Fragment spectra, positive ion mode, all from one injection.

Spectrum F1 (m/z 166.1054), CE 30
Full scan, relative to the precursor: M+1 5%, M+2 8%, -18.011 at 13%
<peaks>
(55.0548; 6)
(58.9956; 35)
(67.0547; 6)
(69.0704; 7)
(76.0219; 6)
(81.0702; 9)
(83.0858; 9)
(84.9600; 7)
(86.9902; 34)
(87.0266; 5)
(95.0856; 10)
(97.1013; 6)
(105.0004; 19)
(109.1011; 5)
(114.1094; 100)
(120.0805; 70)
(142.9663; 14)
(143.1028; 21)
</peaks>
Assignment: Likely multiply charged ion. Another ion of the same compound would help confirm this. RT = 9.3 min

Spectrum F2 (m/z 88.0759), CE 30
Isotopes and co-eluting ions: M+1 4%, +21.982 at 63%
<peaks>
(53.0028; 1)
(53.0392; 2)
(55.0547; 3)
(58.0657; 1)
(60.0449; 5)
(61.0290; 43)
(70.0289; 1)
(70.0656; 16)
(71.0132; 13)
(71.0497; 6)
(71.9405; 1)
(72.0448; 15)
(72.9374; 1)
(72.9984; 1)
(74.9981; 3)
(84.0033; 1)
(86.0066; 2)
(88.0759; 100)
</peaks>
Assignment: Ion C4H10NO+, likely [M+H]+ of C4H9NO; structure open. RT = 9.2 min

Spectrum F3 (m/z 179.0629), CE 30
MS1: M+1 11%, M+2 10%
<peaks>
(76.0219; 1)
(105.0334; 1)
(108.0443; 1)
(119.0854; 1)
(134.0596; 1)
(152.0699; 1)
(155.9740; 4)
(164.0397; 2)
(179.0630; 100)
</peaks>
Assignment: By mass alone: 119.0854 C9H11+. No formula scored well. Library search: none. RT = 9.4 min

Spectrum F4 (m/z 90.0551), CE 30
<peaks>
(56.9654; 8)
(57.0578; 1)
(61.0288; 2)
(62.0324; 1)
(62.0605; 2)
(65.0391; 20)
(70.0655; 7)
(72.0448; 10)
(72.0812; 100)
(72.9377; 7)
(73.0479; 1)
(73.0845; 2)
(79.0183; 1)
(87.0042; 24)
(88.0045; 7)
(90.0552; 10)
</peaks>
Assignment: By mass alone: 72.0448 C3H6NO+. No formula scored well. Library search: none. The spectrum may be mixed. RT = 9.4 min

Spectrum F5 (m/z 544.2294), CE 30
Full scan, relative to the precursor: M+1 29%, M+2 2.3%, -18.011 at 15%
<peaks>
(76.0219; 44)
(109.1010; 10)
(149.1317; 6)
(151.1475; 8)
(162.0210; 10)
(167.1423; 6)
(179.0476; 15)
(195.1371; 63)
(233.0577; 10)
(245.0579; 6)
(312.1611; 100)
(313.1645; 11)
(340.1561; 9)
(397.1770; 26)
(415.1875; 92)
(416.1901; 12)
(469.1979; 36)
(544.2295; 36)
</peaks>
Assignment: By mass alone: 151.1475 C11H19+, 149.1317 C11H17+, 109.1010 C8H13+. No formula scored well. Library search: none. RT = 9.6 min

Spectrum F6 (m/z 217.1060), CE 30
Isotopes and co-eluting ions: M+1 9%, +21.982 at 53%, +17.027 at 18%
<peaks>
(55.0548; 7) C4H7+
(69.0702; 4)
(83.0495; 14) C5H7O+
(83.0858; 4)
(85.0650; 4)
(89.0599; 19) C4H9O2+
(101.0596; 15) C5H9O2+
(111.0439; 56) C6H7O2+
(112.0473; 4)
(127.0746; 4) C7H11O2+ (C3H6O3 lost)
(129.0543; 20) C6H9O3+ (C4H8O2 lost)
(155.0696; 100) C8H11O3+ (C2H6O2 lost)
(156.0730; 6)
(172.1327; 5)
(173.0801; 94) C8H13O4+ (C2H4O lost)
(174.0832; 6)
(199.0957; 11) C10H15O4+ (H2O lost)
(217.1060; 92) C10H17O5+ precursor
</peaks>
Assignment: Tentatively Lactone G (AA-DEG), O=C1CCCCC(=O)OCCOCCO1 (C10H16O5, [M+H]+). RT = 9.6 min.
Structure candidates for C10H16O5 [M+H]+, most likely first: Lactone G (AA-DEG), O=C1CCCCC(=O)OCCOCCO1: 62%; something else: 38%

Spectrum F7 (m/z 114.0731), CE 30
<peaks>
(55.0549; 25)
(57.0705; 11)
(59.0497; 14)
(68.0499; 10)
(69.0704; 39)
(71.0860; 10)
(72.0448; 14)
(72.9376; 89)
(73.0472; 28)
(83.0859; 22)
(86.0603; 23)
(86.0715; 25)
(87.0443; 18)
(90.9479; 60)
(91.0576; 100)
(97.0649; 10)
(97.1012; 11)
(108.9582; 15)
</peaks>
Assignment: No formula scored well. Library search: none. The spectrum may be mixed. RT = 9.4 min

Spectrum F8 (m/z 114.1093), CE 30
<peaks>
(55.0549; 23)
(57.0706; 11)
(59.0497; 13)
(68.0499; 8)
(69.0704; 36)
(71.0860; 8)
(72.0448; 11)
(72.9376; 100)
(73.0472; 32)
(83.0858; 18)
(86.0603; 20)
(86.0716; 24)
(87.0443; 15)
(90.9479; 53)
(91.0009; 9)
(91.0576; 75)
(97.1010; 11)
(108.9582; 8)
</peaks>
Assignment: No formula scored well. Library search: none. The spectrum may be mixed. RT = 9.4 min

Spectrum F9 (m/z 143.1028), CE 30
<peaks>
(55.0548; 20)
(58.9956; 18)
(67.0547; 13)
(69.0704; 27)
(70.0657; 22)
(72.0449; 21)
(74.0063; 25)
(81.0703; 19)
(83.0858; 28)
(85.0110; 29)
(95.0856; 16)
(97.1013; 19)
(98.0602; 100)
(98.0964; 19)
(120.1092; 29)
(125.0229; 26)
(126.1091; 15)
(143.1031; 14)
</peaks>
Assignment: No formula scored well. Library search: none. RT = 9.4 min

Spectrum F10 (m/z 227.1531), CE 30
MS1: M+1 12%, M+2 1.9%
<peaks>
(100.1123; 2)
(182.0805; 1)
(184.0988; 100) C12H12N2+•
(185.1041; 13)
(227.1534; 13) C15H19N2+ precursor
</peaks>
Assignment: Likely N-Isopropyl-N-phenyl-p-phenylenediamine, CC(C)Nc1ccc(Nc2ccccc2)cc1 (C15H18N2, [M+H]+). RT = 9.2 min.
Structure candidates for C15H18N2 [M+H]+, most likely first: N-Isopropyl-N-phenyl-p-phenylenediamine, CC(C)Nc1ccc(Nc2ccccc2)cc1: 83%; something else: 17%

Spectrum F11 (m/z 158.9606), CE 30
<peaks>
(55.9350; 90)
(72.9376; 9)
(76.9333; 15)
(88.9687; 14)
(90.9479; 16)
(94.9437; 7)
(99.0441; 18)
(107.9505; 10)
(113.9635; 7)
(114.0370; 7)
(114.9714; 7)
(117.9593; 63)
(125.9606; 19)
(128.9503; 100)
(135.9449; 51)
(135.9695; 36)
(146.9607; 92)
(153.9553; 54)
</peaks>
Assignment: Likely inorganic or metal-containing ion. RT = 9.3 min

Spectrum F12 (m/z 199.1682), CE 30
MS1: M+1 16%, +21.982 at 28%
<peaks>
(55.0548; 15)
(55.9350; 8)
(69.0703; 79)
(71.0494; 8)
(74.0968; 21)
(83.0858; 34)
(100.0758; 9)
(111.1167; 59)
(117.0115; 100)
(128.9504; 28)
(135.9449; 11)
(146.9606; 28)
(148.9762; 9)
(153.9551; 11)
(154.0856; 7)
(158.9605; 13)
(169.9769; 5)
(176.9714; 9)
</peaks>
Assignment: Ion formula C12H23O2+; adduct and structure open. RT = 9.6 min

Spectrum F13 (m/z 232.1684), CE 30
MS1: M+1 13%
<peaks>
(158.0959; 1)
(174.1270; 100) C12H16N+ (C3H6O lost)
(175.1304; 9)
(232.1686; 30) C15H22NO+ precursor
</peaks>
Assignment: Ion C15H22NO+, likely [M+H]+ of C15H21NO; structure open. RT = 9.6 min

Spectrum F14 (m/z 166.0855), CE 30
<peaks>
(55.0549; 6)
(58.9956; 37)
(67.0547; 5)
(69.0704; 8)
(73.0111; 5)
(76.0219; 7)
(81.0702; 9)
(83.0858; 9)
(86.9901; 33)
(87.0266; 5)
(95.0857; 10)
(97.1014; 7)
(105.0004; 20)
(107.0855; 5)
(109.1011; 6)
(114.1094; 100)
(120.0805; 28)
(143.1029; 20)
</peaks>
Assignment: Best ion formula, uncertain: C9H12NO2+. Some main peaks are unassigned, so the spectrum may be mixed. The spectrum may be mixed. RT = 9.4 min

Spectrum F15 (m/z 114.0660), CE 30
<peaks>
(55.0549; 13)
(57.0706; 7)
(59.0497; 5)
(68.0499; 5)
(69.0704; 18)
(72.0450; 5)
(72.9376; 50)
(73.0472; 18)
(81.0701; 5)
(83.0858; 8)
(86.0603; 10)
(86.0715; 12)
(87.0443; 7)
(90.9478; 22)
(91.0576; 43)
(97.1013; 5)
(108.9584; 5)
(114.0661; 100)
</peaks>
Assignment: Best ion formula, uncertain: C4H8N3O+. The call may need more than this one scan. The spectrum may be mixed. RT = 9.4 min

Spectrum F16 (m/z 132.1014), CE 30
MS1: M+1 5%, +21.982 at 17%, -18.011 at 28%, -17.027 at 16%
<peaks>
(58.0657; 1)
(61.0111; 1)
(69.0342; 1)
(69.0703; 5) C5H9+ (CH5NO2 lost)
(84.0447; 8) C4H6NO+ (C2H8O lost)
(86.0486; 1)
(86.0603; 6) C4H8NO+ (C2H6O lost)
(86.0967; 100) C5H12N+ (CH2O2 lost)
(87.0442; 4) C4H7O2+ (C2H7N lost)
(87.1000; 6)
(90.0551; 31) C3H8NO2+ (C3H6 lost)
(90.9034; 4)
(91.0542; 2)
(105.0700; 9)
(114.0549; 2)
(123.0796; 2)
(132.1014; 11) C6H14NO2+ precursor
</peaks>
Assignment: [M+H]+ of C6H13NO2; a weak lead is Leucine, CC(C)CC(N)C(=O)O or something close to it. RT = 9.4 min.
Structure candidates for C6H13NO2 [M+H]+, most likely first: Leucine, CC(C)CC(N)C(=O)O: 64%; Isoleucine, CCC(C)C(N)C(=O)O: 5%; something else: 31%

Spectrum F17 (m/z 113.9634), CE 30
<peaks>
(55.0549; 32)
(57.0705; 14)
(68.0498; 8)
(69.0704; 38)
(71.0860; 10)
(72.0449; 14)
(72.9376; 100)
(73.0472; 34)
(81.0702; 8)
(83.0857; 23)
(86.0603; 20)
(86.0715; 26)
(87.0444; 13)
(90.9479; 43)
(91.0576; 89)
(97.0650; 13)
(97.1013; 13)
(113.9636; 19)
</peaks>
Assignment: No formula scored well. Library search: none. The spectrum may be mixed. RT = 9.4 min

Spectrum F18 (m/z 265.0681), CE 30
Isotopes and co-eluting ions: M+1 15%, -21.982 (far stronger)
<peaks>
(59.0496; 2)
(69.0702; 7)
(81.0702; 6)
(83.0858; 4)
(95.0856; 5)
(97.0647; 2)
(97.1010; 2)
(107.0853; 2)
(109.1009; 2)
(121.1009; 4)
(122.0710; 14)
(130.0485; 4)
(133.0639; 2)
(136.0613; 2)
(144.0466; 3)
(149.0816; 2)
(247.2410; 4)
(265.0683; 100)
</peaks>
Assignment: Ion formula C12H10N4NaO2+; adduct and structure open. Another ion of the same compound would help confirm this. RT = 9.4 min

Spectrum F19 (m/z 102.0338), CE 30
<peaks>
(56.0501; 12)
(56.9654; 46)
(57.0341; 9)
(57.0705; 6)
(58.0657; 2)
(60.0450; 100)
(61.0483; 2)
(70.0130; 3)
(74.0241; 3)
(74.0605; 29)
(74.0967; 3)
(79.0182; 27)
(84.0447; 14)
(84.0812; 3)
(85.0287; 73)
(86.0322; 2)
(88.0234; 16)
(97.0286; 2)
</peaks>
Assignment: No formula scored well. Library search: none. The spectrum may be mixed. RT = 9.6 min

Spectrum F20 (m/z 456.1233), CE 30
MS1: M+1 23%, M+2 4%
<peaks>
(70.0656; 3)
(91.0543; 4)
(114.0370; 13) C5H8NS+
(116.0703; 4) C5H10NO2+
(120.0805; 7) C8H10N+
(122.0267; 14) C3H8NO2S+
(148.0750; 8) C9H10NO+
(160.0420; 100) C6H10NO2S+
(161.0357; 2)
(161.0453; 4)
(176.0698; 36) C10H10NO2+
(177.0732; 3)
(217.0632; 17)
(220.0416; 9) C11H10NO2S+
(279.0785; 4) C13H15N2O3S+
(297.0891; 4)
(317.0935; 2)
(335.1042; 8)
</peaks>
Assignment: [M+H]+ of C19H25N3O6S2; a weak lead is benzylpenicilloyl-cysteine, CC1(C)SC(C(NC(=O)Cc2ccccc2)C(=O)NC(CS)C(=O)O)NC1C(=O)O or something close to it. Class: Carboxylic acids and derivatives. RT = 9.7 min.
Structure candidates for C19H25N3O6S2 [M+H]+, most likely first: benzylpenicilloyl-cysteine, CC1(C)SC(C(NC(=O)Cc2ccccc2)C(=O)NC(CS)C(=O)O)NC1C(=O)O: 61%; something else: 39%

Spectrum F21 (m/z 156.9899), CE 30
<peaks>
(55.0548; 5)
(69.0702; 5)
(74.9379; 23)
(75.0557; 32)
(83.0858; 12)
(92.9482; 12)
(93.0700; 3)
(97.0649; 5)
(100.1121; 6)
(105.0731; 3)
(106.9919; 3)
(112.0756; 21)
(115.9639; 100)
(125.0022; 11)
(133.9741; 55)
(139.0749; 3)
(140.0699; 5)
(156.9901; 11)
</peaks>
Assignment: Likely inorganic or metal-containing ion. The spectrum may be mixed. RT = 9.4 min

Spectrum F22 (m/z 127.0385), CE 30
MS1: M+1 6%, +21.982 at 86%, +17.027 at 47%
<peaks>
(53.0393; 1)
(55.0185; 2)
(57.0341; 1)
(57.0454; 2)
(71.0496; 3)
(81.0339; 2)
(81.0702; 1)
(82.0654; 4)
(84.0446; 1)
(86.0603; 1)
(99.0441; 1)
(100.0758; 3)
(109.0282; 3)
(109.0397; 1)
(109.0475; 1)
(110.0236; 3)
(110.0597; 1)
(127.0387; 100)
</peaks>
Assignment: Mass differences fit H2O to 109.0282, CO to 99.0441, CH2O2 to 81.0339, C2H2O3 to 53.0393. By mass alone: 109.0282 C6H5O2+, 99.0441 C5H7O2+, 81.0339 C5H5O+, 71.0496 C4H7O+. No formula scored well. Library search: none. RT = 9.7 min

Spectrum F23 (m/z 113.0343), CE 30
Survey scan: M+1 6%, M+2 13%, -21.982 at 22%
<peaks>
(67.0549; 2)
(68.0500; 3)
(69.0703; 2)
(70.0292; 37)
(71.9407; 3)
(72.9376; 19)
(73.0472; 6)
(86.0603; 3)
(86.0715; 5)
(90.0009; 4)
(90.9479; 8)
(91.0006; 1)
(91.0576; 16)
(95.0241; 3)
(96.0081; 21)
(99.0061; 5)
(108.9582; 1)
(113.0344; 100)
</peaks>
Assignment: Tentatively Uracil, O=c1cc[nH]c(=O)[nH]1 (C4H4N2O2, [M+H]+). RT = 9.3 min

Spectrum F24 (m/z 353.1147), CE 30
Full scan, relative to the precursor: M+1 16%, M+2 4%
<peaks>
(59.0610; 9) C2H7N2+
(91.0544; 11) C7H7+
(100.0393; 14) C4H6NO2+
(114.0371; 12) C5H8NS+
(128.0524; 60) C6H10NS+
(136.0752; 15) C8H10NO+
(146.0627; 8) C6H12NOS+
(160.0420; 99) C6H10NO2S+
(161.0458; 5)
(174.0576; 100) C7H12NO2S+
(175.0612; 4)
(177.1014; 14) C10H13N2O+
(217.0630; 14) C8H13N2O3S+
(263.1200; 16) C14H19N2OS+ (C2H2O4 lost)
(275.2079; 12)
(309.1251; 60)
(310.1282; 9)
(353.1159; 6) C16H21N2O5S+ precursor
</peaks>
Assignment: Tentatively Benzylpenicilloic acid, CC1(C)SC(C(NC(=O)Cc2ccccc2)C(=O)O)NC1C(=O)O (C16H20N2O5S, [M+H]+). RT = 9.4 min.
Structure candidates for C16H20N2O5S [M+H]+, most likely first: Benzylpenicilloic acid, CC1(C)SC(C(NC(=O)Cc2ccccc2)C(=O)O)NC1C(=O)O: 69%; CC1(C)C(C(=O)O)N2C(=O)C(NC(=O)Cc3ccccc3)C2[SH]1O: 7%; something else: 24%

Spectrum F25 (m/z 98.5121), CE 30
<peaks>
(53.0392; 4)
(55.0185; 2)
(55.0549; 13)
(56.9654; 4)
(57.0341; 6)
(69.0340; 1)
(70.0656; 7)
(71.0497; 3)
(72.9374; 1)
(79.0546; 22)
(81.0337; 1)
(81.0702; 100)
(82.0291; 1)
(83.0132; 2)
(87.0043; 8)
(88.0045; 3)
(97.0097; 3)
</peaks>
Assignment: No formula scored well. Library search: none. The spectrum may be mixed. RT = 9.2 min

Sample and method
Sample origin: Homo sapiens
Strain: RKO
Material: colorectal cancer cells
Genotype: SIRT3 knockdown (shSIRT3)
Treatment: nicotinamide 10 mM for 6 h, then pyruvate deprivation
Time: 72 h pyruvate deprivation
Method: positive mode, HSS T3 reversed phase
Data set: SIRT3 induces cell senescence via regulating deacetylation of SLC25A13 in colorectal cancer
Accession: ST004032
